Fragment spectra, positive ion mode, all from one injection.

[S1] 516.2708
strong (>30%): 179.0339 [C9H7O4+] 222.1126 [C12H16NO3+] 310.2127 [C16H28N3O3+] 516.2704 [precursor]
medium (5-30%): 180.0376 207.0649 [C11H11O4+] 223.1156 239.1381 [C12H19N2O3+] 264.1229 [C14H18NO4+] 293.1861 [C16H25N2O3+] 294.1891 311.2155
weak (<5%): 123.0435 [C7H7O2+] 147.0442 163.0392 165.0544 208.0673 220.0968 236.1274 266.1375 [C14H20NO4+] 278.1397 514.2540
-> Likely formula C27H37N3O7 ([M+H]+, ion C27H38N3O7+). Likely class: Phenols. Retention time: 3.8 min.
Structure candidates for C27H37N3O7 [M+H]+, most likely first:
  COc1cc(C=CC(=O)NCCCCNCCCNC(=O)CCc2ccc(O)c(O)c2)cc(OC)c1O (in silico) (11%)
  COc1cc(C=CC(=O)NCCCNCCCCNC(=O)CCc2ccc(O)c(O)c2)cc(OC)c1O (in silico) (4%)
  other (85%)

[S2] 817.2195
strong (>30%): 147.0438 [C9H7O2+] 293.1018 [C15H17O6+]
medium (5-30%): 148.0474 275.0924 [C15H15O5+] 294.1062 317.0289 [C15H9O8+] 363.0716 [C17H15O9+]
weak (<5%): 111.0439 165.0543 169.0489 213.0912 [C14H13O2+] 231.1013 233.0074 257.0818 299.0186 318.0321
-> Best ion formula, uncertain: C38H41O20+. Retention time: 3.8 min.

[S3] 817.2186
strong (>30%): 147.0441 [C9H7O2+] 293.1018 [C15H17O6+]
medium (5-30%): 148.0472 294.1072 317.0289 [C15H9O8+]
weak (<5%): 111.0435 [C6H7O2+] 169.0527 213.0919 231.0990 233.0111 257.0815 275.0924 295.1082 299.0180 318.0319 363.0679 525.1283 612.2368 622.0272 630.2451 804.2990
-> Best ion formula, uncertain: C38H41O20+. Retention time: 3.8 min.

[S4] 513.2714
strong (>30%): 163.0388 [C9H7O3+] 513.2710 [precursor]
medium (5-30%): 135.0435 [C8H7O2+] 145.0291 [C9H5O2+] 164.0419 496.2447 [C27H34N3O6+ (NH3 lost)]
weak (<5%): 155.1174 222.1118 319.0800 368.1124 414.1999 425.1705 [C23H25N2O6+ (C4H12N2 lost)] 497.2478
-> Best ion formula, uncertain: C27H37N4O6+. Retention time: 4.0 min.
Structure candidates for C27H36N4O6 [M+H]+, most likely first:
  NCCCNCCCCN(CCNC(=O)C=Cc1ccc(O)c(O)c1)C(=O)C=Cc1ccc(O)c(O)c1 (in silico) (9%)
  NCCCNCCCNCCCN(C(=O)C=Cc1ccc(O)c(O)c1)C(=O)C=Cc1ccc(O)c(O)c1 (in silico) (3%)
  other (88%)

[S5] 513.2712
strong (>30%): 163.0390 [C9H7O3+] 513.2714 [precursor]
medium (5-30%): 135.0439 [C8H7O2+] 145.0276 [C9H5O2+]
weak (<5%): 112.0753 164.0414 319.0835 425.1707 [C23H25N2O6+ (C4H12N2 lost)] 496.2465
-> Best ion formula, uncertain: C27H37N4O6+. Retention time: 4.0 min.
Structure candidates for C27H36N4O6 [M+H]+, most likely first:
  NCCCNCCCCN(CCNC(=O)C=Cc1ccc(O)c(O)c1)C(=O)C=Cc1ccc(O)c(O)c1 (in silico) (9%)
  NCCCNCCCNCCCN(C(=O)C=Cc1ccc(O)c(O)c1)C(=O)C=Cc1ccc(O)c(O)c1 (in silico) (3%)
  other (88%)

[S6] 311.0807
strong (>30%): 108.0446 [C6H6NO+] 156.0113 [C6H6NO2S+ (piece *S(=O)(=O)c1ccc(N)cc1)] 156.0768 [C6H10N3O2+ (piece *Nc1cc(OC)nc(OC)n1)]
medium (5-30%): 92.0499 [C6H6N+ (piece *c1ccc(N)cc1)] 154.0612 [C6H8N3O2+ (piece *Nc1cc(OC)nc(OC)n1)] 155.0683 157.0784 173.0569 218.0226 [C6H8N3O4S+ (piece *S(=O)(=O)Nc1cc(OC)nc(OC)n1)] 245.1030 [C12H13N4O2+ (H2O2S lost)] 311.0801 [precursor]
weak (<5%): 109.0480 110.0597 120.0559 125.0598 127.0500 141.0529 149.0585 157.0154 230.0804
-> Likely Sulfadimethoxine, COc1cc(NS(=O)(=O)c2ccc(N)cc2)nc(OC)n1 (C12H14N4O4S, [M+H]+). Likely class: Benzene and substituted derivatives. Retention time: 4.4 min.
Structure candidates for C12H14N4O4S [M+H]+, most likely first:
  Sulfadimethoxine, COc1cc(NS(=O)(=O)c2ccc(N)cc2)nc(OC)n1 (79%)
  sulphamoprine, COc1cc(OC)nc(NS(=O)(=O)c2ccc(N)cc2)n1 (9%)
  Sulfadoxine, COc1ncnc(NS(=O)(=O)c2ccc(N)cc2)c1OC (5%)
  other (7%)

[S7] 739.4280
strong (>30%): 253.1949 [C19H25+] 271.2060 [C19H27O+] 433.2577 [C25H37O6+] 577.3732 [C33H53O8+]
medium (5-30%): 115.0752 [C6H11O2+] 127.0388 [C6H7O3+] 145.0490 [C6H9O4+] 147.1169 [C11H15+] 157.1012 [C12H13+] 167.1057 [C10H15O2+] 254.1970 255.2080 272.2096 283.2426 [C21H31+] 397.3094 [C27H41O2+] 434.2617 578.3773 739.4254 [precursor]
weak (<5%): 85.0287 133.1015 159.1164 379.2996 [C27H39O+]
-> Tentatively CC(CCC1(O)OC2CC3C4CC=C5CC(OC6OC(CO)C(O)C(O)C6O)CCC5(C)C4CCC3(C)C2C1C)COC1OC(CO)C(O)C(O)C1O or a related isomer (C39H64O14, [M+H-H2O]+). Likely class: Steroids and steroid derivatives. Retention time: 4.6 min.
Structure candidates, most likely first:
  CC(CCC1(O)OC2CC3C4CC=C5CC(OC6OC(CO)C(O)C(O)C6O)CCC5(C)C4CCC3(C)C2C1C)COC1OC(CO)C(O)C(O)C1O as [M+H-H2O]+ (13%)
  Funkioside C, CC1CCC2(OC1)OC1CC3C4CC=C5CC(OC6OC(CO)C(OC7OC(CO)C(O)C(O)C7O)C(O)C6O)CCC5(C)C4CCC3(C)C1C2C as [M+H]+ (13%)
  Melongoside F, CC1CCC2(OC1)OC1CC3C4CC=C5CC(OC6OC(CO)C(O)C(O)C6OC6OC(CO)C(O)C(O)C6O)CCC5(C)C4CCC3(C)C1C2C as [M+H]+ (7%)
  CC1CCC2(OC1)OC1CC3C4CC=C5CC(OC6OC(CO)C(O)C(OC7OC(CO)C(O)C(O)C7O)C6O)CCC5(C)C4CCC3(C)C1C2C as [M+H]+ (4%)
  other (63%)

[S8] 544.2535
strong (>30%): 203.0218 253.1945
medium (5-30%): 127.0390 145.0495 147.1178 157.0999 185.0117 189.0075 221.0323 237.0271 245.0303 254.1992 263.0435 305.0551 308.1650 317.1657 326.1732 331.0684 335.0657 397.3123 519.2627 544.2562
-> Fragments with one fitting formula: 145.0495 C6H9O4+, 127.0390 C6H7O3+. Retention time: 4.7 min.

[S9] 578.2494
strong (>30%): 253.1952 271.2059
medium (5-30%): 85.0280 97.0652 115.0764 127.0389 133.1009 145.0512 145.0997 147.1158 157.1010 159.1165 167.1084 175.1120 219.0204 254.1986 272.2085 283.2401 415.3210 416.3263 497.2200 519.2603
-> Fragments with one fitting formula: 159.1165 C12H15+, 157.1010 C12H13+, 133.1009 C10H13+, 127.0389 C6H7O3+, 97.0652 C6H9O+, 85.0280 C4H5O2+. Retention time: 4.8 min.

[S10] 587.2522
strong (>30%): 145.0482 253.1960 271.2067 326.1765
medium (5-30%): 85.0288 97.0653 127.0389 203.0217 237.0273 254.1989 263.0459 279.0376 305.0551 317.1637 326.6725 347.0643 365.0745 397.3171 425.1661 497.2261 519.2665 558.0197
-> Fragments with one fitting formula: 127.0389 C6H7O3+, 97.0653 C6H9O+, 85.0288 C4H5O2+. Retention time: 4.8 min.

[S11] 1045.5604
strong (>30%): 129.0541 [C6H9O3+] 147.0644 [C6H11O4+] 253.1945 [C19H25+] 271.2043 [C19H27O+] 293.1231 [C12H21O8+] 411.3257 [C28H43O2+] 429.3361 [C28H45O3+] 883.5038 [C46H75O16+] 884.5118 [C46H76O16+•] 1045.5551 [precursor]
medium (5-30%): 85.0274 [C4H5O2+] 129.0914 [C7H13O2+] 145.0506 163.0612 181.1219 [C11H17O2+] 254.1969 283.2410 [C21H31+] 309.1183 [C12H21O9+] 430.3435 [C28H46O3+•] 725.3758 [C37H57O14+] 726.3912 885.5183 [C46H77O16+]
-> Tentatively Methylprotodioscin, COC1(CCC(C)COC2OC(CO)C(O)C(O)C2O)OC2CC3C4CC=C5CC(OC6OC(CO)C(OC7OC(C)C(O)C(O)C7O)C(O)C6OC6OC(C)C(O)C(O)C6O)CCC5(C)C4CCC3(C)C2C1C or a related isomer (C52H86O22, [M+H-H2O]+). Likely class: Steroids and steroid derivatives. Retention time: 4.8 min.
Structure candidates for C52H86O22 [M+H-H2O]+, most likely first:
  CC(CCCC1(O)OC2CC3C4CC=C5CC(OC6OC(CO)C(OC7OC(C)C(O)C(O)C7O)C(O)C6OC6OC(C)C(O)C(O)C6O)CCC5(C)C4CCC3(C)C2C1C)COC1OC(CO)C(O)C(O)C1O (7%)
  Methylprotodioscin, COC1(CCC(C)COC2OC(CO)C(O)C(O)C2O)OC2CC3C4CC=C5CC(OC6OC(CO)C(OC7OC(C)C(O)C(O)C7O)C(O)C6OC6OC(C)C(O)C(O)C6O)CCC5(C)C4CCC3(C)C2C1C (6%)
  other (87%)

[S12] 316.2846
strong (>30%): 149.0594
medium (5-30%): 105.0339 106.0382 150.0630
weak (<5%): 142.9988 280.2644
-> Best ion formula, uncertain: C18H38NO3+. Retention time: 6.1 min.

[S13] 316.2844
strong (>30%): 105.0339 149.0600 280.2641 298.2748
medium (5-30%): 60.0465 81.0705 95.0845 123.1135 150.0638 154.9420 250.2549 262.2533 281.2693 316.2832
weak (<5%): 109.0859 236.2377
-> Likely formula C18H37NO3 ([M+H]+, ion C18H38NO3+). Retention time: 6.2 min.

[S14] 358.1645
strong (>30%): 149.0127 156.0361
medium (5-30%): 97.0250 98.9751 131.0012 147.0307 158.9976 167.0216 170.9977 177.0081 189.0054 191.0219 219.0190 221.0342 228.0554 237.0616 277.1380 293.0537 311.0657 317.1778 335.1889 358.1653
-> No annotation. Retention time: 6.4 min.

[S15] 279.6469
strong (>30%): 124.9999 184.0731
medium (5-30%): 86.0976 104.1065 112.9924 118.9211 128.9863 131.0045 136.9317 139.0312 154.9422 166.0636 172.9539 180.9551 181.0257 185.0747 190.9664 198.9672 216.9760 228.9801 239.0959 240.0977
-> Likely inorganic or metal-containing ion. A better scan would help confirm this. Retention time: 6.7 min.

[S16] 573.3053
strong (>30%): 313.2745 [C19H37O3+]
medium (5-30%): 155.0105 [C3H8O5P+] 314.2764
weak (<5%): 85.1009 98.9827 173.0218 239.2362 [C16H31O+] 261.0349
-> Probably LPI 16:0, C25H49O12P, as [M+H]+. Retention time: 6.8 min.

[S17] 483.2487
strong (>30%): 313.2750 [C19H37O3+]
medium (5-30%): 148.9977 [C2H7NaO4P+] 155.0097 173.0221 314.2771 335.2581 [C21H35O3+] 483.2499 [precursor]
weak (<5%): 81.0715 95.0868 239.2471 336.2549 339.2877 357.2452
-> Likely formula C23H41O7P ([M+Na]+, ion C23H41NaO7P+). Likely class: Glycerophospholipids. Retention time: 7.2 min.
Structure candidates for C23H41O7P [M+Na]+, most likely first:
  CCC=CCC=CCC=CCCCCCCCC(=O)OCC(O)COP(=O)(O)OCC (49%)
  other (51%)

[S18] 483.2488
strong (>30%): 313.2736 [C19H37O3+]
medium (5-30%): 93.0704 [C7H9+] 98.9833 109.1013 [C8H13+] 135.1194 148.9959 155.0083 173.0217 239.2349 314.2769 335.2559 [C19H36NaO3+] 336.2646 483.2490 [precursor]
weak (<5%): 375.2541 [C23H35O4+]
-> Likely formula C23H41O7P ([M+Na]+, ion C23H41NaO7P+). Likely class: Glycerophospholipids. Retention time: 7.2 min.
Structure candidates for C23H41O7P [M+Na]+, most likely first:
  CCC=CCC=CCC=CCCCCCCCC(=O)OCC(O)COP(=O)(O)OCC (49%)
  other (51%)

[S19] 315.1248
strong (>30%): 105.0333 [C7H5O+] 149.0590 [C9H9O2+]
medium (5-30%): 150.0632 219.1744
-> [M+H]+ of C18H18O5; probably Diethylene glycol dibenzoate, O=C(OCCOCCOC(=O)c1ccccc1)c1ccccc1 or a near isomer. Retention time: 7.3 min.
Structure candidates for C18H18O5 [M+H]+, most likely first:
  Diethylene glycol dibenzoate, O=C(OCCOCCOC(=O)c1ccccc1)c1ccccc1 (42%)
  other (58%)

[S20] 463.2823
strong (>30%): 337.2738 [C21H37O3+]
medium (5-30%): 81.0704 [C6H9+] 95.0862 [C7H11+] 98.9844 [H4O4P+] 127.0152 [C2H8O4P+] 155.0104 [C3H8O5P+] 183.0414 [C5H12O5P+] 201.0536 [C12H9O3+] 338.2769
weak (<5%): 83.0860 107.0865 109.1011 [C8H13+] 119.0867 121.1018 123.1172 [C9H15+] 133.1013 135.1157 137.1328 147.1164 149.1333 263.2366 [C18H31O+] 339.2784
-> Tentatively CCCCCC=CCC=CCCCCCCCC(=O)OCC(O)COP(=O)(O)OCC or a related isomer (C23H43O7P, [M+H]+). Likely class: Glycerophospholipids. Retention time: 7.5 min.
Structure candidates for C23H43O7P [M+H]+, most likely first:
  CCCCCC=CCC=CCCCCCCCC(=O)OCC(O)COP(=O)(O)OCC (41%)
  CCCCCC=CCC=CCCCCCCCC(=O)OC(CO)COP(=O)(O)OCC (in silico) (5%)
  other (54%)

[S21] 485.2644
strong (>30%): 148.9970 [C2H7NaO4P+] 337.2736 [C21H37O3+] 485.2660 [precursor]
medium (5-30%): 95.0852 [C7H11+] 167.0091 263.2361 [C18H31O+] 338.2734
weak (<5%): 97.1027 107.0863 109.1017 [C8H13+] 119.0847 121.1009 133.0990 161.1353 218.9912 223.0355 257.0071 337.2053 339.2792 359.2556 377.2738 473.2000
-> Tentatively CCCCCC=CCC=CCCCCCCCC(=O)OCC(O)COP(=O)(O)OCC or a related isomer (C23H43O7P, [M+Na]+). Likely class: Glycerophospholipids. Retention time: 7.5 min.
Structure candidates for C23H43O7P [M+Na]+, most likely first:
  CCCCCC=CCC=CCCCCCCCC(=O)OCC(O)COP(=O)(O)OCC (35%)
  CCCCCC=CCC=CCCCCCCCC(=O)OCC(O)COP(=O)(OC)OC (in silico) (7%)
  other (58%)

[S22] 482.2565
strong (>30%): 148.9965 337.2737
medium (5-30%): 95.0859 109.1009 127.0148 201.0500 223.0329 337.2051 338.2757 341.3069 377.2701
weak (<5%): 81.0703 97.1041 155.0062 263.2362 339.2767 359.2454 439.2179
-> Fragments with one fitting formula: 109.1009 C8H13+, 95.0859 C7H11+. Retention time: 7.6 min.

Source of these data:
Source given for the study: food metagenome
MS platform: maXis
Method: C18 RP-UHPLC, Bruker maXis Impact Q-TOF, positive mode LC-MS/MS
Extract: ethanol
Material: food and beverage
Project: Global Foodomics dataset 3500
MassIVE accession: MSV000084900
